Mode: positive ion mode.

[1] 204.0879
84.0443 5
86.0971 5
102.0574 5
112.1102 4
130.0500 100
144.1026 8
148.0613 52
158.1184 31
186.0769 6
[M+H]+ of C8H13NO5; best candidate, uncertain: 2-(propanoylamino)pentanedioic acid, CCC(=O)NC(CCC(=O)O)C(=O)O. Class: Carboxylic acids and derivatives. This scan alone may not settle the call. RT = 0.6 min.
Candidates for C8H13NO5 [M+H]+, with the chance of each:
2-(propanoylamino)pentanedioic acid, CCC(=O)NC(CCC(=O)O)C(=O)O: 0.53
2-amino-3-(2-oxobutanoyloxy)butanoic acid, CCC(=O)C(=O)OC(C)C(N)C(=O)O: 0.04
other: 0.43

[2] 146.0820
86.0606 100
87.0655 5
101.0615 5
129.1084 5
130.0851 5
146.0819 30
Best ion formula, uncertain: C6H12NO3+. This scan alone may not settle the call. RT = 0.5 min

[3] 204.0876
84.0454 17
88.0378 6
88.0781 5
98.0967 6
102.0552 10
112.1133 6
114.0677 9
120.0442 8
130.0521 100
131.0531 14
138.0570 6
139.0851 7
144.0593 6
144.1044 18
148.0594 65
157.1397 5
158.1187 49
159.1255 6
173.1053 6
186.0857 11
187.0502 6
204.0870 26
Ion formula C8H14NO5+; adduct and structure open. This scan alone may not settle the call. Much of the strong signal is not assigned to this ion. RT = 0.5 min

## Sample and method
Sample origin: Homo sapiens
Instrument: maXis
Study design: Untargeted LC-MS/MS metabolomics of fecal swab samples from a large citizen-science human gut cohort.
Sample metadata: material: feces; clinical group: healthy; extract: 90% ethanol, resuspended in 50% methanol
Dataset: AmericanGut3K dataset
